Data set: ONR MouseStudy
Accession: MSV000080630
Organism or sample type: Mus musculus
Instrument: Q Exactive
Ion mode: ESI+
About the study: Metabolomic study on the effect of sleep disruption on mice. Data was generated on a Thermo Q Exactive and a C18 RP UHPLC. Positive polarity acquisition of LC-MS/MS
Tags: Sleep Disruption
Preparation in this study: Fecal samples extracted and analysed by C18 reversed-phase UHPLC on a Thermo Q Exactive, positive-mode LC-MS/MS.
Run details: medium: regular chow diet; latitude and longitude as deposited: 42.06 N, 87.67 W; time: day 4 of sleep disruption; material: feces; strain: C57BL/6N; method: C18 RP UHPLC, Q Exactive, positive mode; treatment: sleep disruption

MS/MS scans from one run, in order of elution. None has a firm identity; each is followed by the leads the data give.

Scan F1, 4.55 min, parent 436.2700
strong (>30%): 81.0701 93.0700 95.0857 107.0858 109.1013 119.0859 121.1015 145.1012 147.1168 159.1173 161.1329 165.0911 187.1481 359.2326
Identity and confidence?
Candidate ion formulas, none certain: C24H38NO6+ (score 0.51, explains 100%). Fragments with one fitting formula: 109.1013 C8H13+, 95.0857 C7H11+, 81.0701 C6H9+.

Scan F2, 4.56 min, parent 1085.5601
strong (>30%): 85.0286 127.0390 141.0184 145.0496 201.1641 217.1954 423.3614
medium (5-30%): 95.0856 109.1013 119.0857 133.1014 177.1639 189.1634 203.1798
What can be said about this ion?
Ion formula C54H85O22+; adduct and structure open. A better scan would help confirm this. Estimated probability 0.93.
Chance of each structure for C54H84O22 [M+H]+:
  CC1=C(O)C(=O)CC(OC2CC(C)(C)CC3C4=CCC5C6(C)CCC(OC7OC(C(=O)O)C(O)C(O)C7OC7OC(CO)C(O)C(O)C7OC7OC(CO)C(O)C(O)C7O)C(C)(CO)C6CCC5(C)C4(C)CCC23C)O1: 0.19
  other: 0.81

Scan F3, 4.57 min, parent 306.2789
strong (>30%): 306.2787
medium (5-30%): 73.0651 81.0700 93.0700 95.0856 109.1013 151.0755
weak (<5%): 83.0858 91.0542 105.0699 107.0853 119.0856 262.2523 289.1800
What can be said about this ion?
Best ion formula, uncertain: C20H36NO+. Estimated probability 0.69.

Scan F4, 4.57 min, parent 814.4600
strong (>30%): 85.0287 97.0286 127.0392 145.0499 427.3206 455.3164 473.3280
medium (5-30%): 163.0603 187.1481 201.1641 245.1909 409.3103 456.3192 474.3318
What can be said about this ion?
Best ion formula, uncertain: C41H68NO15+. Estimated probability 0.70.

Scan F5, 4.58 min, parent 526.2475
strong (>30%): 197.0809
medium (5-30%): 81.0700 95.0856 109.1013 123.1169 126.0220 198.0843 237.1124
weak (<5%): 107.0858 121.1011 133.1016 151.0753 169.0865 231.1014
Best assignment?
Best ion formula, uncertain: C26H40NO8S+. A better scan would help confirm this. Estimated probability 0.72.
Chance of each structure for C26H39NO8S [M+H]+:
  COc1c(O)c(C)c(CC=C(C)CCC=C(C)CCC=C(C)C(=O)NCCS(=O)(=O)O)c(O)c1OC (in silico): 0.10
  other: 0.90

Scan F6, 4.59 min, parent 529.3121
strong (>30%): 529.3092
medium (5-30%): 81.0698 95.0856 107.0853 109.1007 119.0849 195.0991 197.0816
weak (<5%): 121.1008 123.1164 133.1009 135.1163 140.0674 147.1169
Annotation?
Fragments with one fitting formula: 107.0853 C8H11+, 95.0856 C7H11+, 81.0698 C6H9+.

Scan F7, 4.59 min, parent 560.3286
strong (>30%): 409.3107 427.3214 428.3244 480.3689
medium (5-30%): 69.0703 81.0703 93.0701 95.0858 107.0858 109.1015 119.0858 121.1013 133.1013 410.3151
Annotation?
Best ion formula, uncertain: C28H50NO8S+. A better scan would help confirm this. Estimated probability 0.68.

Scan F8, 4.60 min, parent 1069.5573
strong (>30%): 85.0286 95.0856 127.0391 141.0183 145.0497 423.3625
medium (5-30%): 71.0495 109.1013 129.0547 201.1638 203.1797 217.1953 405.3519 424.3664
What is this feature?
Likely Soyasaponin bg, CC1=C(O)C(=O)CC(OC2CC(C)(C)CC3C4=CCC5C6(C)CCC(OC7OC(C(=O)O)C(O)C(O)C7OC7OC(CO)C(O)C(O)C7OC7OC(C)C(O)C(O)C7O)C(C)(CO)C6CCC5(C)C4(C)CCC23C)O1 or a close isomer (C54H84O21, [M+H]+). Estimated probability 0.89.
Chance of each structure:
  Soyasaponin bg, CC1=C(O)C(=O)CC(OC2CC(C)(C)CC3C4=CCC5C6(C)CCC(OC7OC(C(=O)O)C(O)C(O)C7OC7OC(CO)C(O)C(O)C7OC7OC(C)C(O)C(O)C7O)C(C)(CO)C6CCC5(C)C4(C)CCC23C)O1 as [M+H]+: 0.21
  Primulic acid, CC1OC(OC2C(OC3CCC4(C)C(CCC5(C)C4CC=C4C6CC(C)(C)CCC6(CO)C(O)CC45C)C3(C)C)OC(C(=O)O)C(OC3OC(COC4OC(CO)C(O)C(O)C4O)C(O)C(O)C3O)C2O)C(O)C(O)C1O as [M+H-2H2O]+: 0.03
  other: 0.76

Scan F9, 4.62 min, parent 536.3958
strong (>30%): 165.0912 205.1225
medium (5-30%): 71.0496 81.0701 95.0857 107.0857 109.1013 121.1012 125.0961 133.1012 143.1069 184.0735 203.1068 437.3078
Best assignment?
Likely formula C31H50O6 ([M+NH4]+, ion C31H54NO6+). Estimated probability 0.82.

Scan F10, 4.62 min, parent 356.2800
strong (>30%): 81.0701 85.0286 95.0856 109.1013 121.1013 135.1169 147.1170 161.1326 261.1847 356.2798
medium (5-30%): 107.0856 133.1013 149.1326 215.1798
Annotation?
Probably CAR 13:1, C20H38NO4, as [M]+. Estimated probability 0.73.

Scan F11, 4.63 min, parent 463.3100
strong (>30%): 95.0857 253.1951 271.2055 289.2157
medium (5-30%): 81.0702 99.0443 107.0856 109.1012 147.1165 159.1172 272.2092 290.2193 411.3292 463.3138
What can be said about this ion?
Fragments with one fitting formula: 159.1172 C12H15+, 109.1012 C8H13+, 95.0857 C7H11+.

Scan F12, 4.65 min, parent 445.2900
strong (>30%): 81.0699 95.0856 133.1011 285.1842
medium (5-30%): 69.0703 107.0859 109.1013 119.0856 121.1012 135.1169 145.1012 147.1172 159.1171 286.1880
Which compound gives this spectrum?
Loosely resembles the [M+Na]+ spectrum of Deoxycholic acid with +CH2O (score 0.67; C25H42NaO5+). Candidate ion formulas, none certain: C22H41N2O7+ (score 0.47, explains 96%). Fragments with one fitting formula: 107.0859 C8H11+, 95.0856 C7H11+, 81.0699 C6H9+.

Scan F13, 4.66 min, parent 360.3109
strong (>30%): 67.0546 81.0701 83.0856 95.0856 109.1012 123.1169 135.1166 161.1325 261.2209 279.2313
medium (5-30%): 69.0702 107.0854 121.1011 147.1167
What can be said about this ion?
Likely formula C20H38O4 ([M+NH4]+, ion C20H42NO4+). Estimated probability 0.87.

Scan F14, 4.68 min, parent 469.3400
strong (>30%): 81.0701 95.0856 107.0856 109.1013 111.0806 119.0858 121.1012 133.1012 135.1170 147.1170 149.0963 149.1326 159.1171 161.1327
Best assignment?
Candidate ion formulas, none certain: C29H45N2O3+ (score 0.10, explains 96%). Fragments with one fitting formula: 159.1171 C12H15+, 109.1013 C8H13+, 95.0856 C7H11+.

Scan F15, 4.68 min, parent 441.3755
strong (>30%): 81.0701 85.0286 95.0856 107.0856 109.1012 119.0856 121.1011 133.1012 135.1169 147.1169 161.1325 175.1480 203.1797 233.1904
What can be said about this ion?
Best ion formula, uncertain: C30H49O2+. A better scan would help confirm this. Estimated probability 0.87.

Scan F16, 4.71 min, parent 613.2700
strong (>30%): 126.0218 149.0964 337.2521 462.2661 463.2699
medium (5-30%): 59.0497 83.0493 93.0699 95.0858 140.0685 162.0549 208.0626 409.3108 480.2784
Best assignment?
Fragments with one fitting formula: 95.0858 C7H11+, 93.0699 C7H9+, 59.0497 C3H7O+.

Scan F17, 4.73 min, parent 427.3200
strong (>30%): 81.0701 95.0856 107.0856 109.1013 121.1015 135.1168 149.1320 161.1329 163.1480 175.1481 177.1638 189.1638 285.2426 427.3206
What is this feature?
Fragments with one fitting formula: 109.1013 C8H13+, 95.0856 C7H11+, 81.0701 C6H9+.

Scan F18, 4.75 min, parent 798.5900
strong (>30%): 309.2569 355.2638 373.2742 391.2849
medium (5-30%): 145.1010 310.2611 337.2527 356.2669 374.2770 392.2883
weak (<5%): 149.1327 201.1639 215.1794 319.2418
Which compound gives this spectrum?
Likely 12-Ketolithocholic acid, CC(CCC(=O)O)C1CCC2C3CCC4CC(O)CCC4(C)C3CC(=O)C12C or a close isomer (C24H38O4, [2M+NH4]+). Likely class: Steroids and steroid derivatives. This ion alone may not settle the call. Estimated probability 0.74.

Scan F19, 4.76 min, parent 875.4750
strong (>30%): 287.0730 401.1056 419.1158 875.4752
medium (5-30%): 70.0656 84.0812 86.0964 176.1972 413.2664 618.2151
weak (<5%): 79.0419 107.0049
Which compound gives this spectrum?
Fragments with one fitting formula: 86.0964 C5H12N+, 84.0812 C5H10N+, 70.0656 C4H8N+.

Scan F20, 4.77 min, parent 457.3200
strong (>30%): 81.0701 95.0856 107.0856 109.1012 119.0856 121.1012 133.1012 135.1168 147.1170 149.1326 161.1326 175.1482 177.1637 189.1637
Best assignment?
Candidate ion formulas, none certain: C31H41N2O+ (score 0.20, explains 96%). Fragments with one fitting formula: 109.1012 C8H13+, 107.0856 C8H11+, 95.0856 C7H11+.

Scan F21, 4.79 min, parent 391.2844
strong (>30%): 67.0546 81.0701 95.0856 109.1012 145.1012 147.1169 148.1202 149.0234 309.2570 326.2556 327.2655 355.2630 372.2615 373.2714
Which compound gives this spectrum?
Ion formula C24H39O4+; adduct and structure open. Likely class: Steroids and steroid derivatives. Estimated probability 1.00.

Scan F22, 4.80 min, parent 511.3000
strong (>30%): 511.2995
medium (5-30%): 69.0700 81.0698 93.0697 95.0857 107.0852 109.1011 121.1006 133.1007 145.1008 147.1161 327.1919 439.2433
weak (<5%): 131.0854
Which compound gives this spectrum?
Candidate ion formulas, none certain: C26H43N2O8+ (score 0.11, explains 100%). Fragments with one fitting formula: 109.1011 C8H13+, 95.0857 C7H11+, 81.0698 C6H9+.

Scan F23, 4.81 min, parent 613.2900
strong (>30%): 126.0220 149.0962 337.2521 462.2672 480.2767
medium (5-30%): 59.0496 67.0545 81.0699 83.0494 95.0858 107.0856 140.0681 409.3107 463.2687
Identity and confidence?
Fragments with one fitting formula: 107.0856 C8H11+, 95.0858 C7H11+, 81.0699 C6H9+.

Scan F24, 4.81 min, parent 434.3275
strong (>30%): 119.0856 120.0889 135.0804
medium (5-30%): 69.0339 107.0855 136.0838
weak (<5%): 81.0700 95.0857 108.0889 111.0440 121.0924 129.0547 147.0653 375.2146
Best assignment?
Best ion formula, uncertain: C26H44NO4+. A better scan would help confirm this. Estimated probability 0.90.

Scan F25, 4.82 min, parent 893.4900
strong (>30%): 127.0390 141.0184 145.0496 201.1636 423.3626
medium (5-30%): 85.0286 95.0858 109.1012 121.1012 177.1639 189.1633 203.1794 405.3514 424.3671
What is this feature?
Best ion formula, uncertain: C47H73O16+. Estimated probability 0.72.

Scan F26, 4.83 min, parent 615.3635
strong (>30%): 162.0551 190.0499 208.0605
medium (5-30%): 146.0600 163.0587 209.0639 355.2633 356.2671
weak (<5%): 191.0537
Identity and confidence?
Best ion formula, uncertain: C34H51N2O8+. Likely class: Steroids and steroid derivatives. Estimated probability 0.65.

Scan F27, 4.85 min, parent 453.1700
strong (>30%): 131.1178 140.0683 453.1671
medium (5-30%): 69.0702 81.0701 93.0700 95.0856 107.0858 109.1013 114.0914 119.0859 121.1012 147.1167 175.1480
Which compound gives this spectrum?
Fragments with one fitting formula: 119.0859 C9H11+, 95.0856 C7H11+, 81.0701 C6H9+.

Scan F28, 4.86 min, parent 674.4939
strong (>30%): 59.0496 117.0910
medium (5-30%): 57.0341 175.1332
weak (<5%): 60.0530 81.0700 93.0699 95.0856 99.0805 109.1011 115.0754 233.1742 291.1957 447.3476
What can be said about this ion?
Candidate ion formulas, none certain: C40H68NO7+ (score 0.18, explains 97%). Fragments with one fitting formula: 59.0496 C3H7O+, 57.0341 C3H5O+.

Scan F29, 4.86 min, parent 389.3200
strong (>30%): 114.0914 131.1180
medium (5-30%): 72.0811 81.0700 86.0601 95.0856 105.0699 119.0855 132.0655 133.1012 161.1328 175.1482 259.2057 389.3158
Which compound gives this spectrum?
Fragments with one fitting formula: 132.0655 C5H10NO3+, 119.0855 C9H11+, 72.0811 C4H10N+.
